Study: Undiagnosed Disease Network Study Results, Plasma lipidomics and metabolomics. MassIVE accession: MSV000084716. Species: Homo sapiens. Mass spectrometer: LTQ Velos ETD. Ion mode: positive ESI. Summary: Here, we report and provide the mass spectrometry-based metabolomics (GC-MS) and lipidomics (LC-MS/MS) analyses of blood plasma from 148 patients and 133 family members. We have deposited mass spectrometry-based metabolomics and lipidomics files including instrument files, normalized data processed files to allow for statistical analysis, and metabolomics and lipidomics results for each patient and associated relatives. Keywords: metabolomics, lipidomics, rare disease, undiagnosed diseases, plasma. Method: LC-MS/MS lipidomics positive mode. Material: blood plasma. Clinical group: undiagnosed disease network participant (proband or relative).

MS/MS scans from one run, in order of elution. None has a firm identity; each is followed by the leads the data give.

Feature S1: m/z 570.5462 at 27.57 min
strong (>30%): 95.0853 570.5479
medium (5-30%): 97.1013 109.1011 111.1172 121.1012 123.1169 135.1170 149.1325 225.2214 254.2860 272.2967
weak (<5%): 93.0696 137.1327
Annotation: By mass alone: 149.1325 C11H17+, 137.1327 C10H17+, 135.1170 C10H15+, 123.1169 C9H15+, 121.1012 C9H13+, 111.1172 C8H15+, 109.1011 C8H13+, 97.1013 C7H13+, 95.0853 C7H11+, 93.0696 C7H9+.

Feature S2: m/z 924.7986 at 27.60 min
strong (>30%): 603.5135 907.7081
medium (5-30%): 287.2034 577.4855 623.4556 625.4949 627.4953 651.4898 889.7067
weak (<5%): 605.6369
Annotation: Best ion formula, uncertain: C59H106NO6+. Much of the strong signal is not assigned to this ion.

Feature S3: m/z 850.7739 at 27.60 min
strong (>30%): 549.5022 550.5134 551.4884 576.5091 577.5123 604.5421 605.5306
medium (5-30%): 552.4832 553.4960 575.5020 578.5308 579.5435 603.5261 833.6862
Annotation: Best ion formula, uncertain: C53H102NO6+. The selected precursor is its M+2 isotope peak.

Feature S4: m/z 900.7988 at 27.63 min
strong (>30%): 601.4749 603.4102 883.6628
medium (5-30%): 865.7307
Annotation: Ion formula C57H106NO6+; adduct and structure open. This scan alone may not settle the call.

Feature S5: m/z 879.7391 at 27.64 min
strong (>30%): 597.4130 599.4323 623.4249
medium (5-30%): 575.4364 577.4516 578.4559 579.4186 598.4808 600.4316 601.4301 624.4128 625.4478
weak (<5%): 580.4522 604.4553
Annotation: Ion formula C55H100NaO6+; adduct and structure open. This scan alone may not settle the call.

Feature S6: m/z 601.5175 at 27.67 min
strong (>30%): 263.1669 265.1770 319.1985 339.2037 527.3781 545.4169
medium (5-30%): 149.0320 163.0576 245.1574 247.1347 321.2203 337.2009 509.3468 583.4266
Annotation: Best ion formula, uncertain: C39H69O4+. This scan alone may not settle the call. Much of the strong signal is not assigned to this ion.

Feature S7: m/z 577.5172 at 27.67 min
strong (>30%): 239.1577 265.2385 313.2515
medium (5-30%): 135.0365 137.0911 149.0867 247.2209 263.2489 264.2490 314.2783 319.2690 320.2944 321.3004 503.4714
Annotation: Ion formula C37H69O4+; adduct and structure open. This scan alone may not settle the call.

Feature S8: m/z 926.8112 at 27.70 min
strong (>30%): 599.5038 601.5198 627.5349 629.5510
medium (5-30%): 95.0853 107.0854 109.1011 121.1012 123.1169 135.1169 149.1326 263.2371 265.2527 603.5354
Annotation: Best ion formula, uncertain: C59H108NO6+.
Peak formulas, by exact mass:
- 629.5510 C41H73O4+
- 627.5349 C41H71O4+
- 603.5354 C39H71O4+
- 601.5198 C39H69O4+
- 599.5038 C39H67O4+
- 265.2527 C18H33O+
- 263.2371 C18H31O+
- 149.1326 C11H17+
- 135.1169 C10H15+
- 123.1169 C9H15+
- 121.1012 C9H13+
- 109.1011 C8H13+
- 107.0854 C8H11+
- 95.0853 C7H11+

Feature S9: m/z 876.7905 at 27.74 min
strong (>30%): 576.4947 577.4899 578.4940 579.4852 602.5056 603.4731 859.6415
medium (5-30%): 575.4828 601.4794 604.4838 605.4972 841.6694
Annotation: Best ion formula, uncertain: C55H104NO6+. The selected precursor is its M+2 isotope peak.

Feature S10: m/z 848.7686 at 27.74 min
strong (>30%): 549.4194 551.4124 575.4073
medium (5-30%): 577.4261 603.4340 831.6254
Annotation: Best ion formula, uncertain: C53H102NO6+. This scan alone may not settle the call. Much of the strong signal is not assigned to this ion.

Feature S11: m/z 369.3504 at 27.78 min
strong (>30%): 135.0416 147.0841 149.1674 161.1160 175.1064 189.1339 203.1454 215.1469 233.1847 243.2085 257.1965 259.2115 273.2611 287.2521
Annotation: Best ion formula, uncertain: C27H45+. This scan alone may not settle the call. Much of the strong signal is not assigned to this ion.

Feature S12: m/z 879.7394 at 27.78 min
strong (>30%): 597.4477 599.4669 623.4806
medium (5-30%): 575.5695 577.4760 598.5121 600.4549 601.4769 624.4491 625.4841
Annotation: Ion formula C55H100NaO6+; adduct and structure open. Likely class: Glycerolipids. This scan alone may not settle the call.
Peak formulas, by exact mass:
- 599.4669 C38H63O5+
- 597.4477 C36H62NaO5+

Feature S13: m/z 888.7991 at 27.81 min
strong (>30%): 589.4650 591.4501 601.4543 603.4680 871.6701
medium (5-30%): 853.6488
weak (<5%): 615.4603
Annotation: Ion formula C56H106NO6+; adduct and structure open. This scan alone may not settle the call.

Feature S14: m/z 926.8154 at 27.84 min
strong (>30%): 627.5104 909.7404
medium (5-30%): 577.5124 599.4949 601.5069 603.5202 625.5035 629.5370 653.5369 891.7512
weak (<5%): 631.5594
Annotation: Best ion formula, uncertain: C59H108NO6+. Much of the strong signal is not assigned to this ion.

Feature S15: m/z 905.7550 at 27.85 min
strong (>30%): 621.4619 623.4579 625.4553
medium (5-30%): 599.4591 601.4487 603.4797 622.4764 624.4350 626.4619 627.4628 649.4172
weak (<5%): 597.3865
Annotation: Best ion formula, uncertain: C59H101O6+. This scan alone may not settle the call. Much of the strong signal is not assigned to this ion.
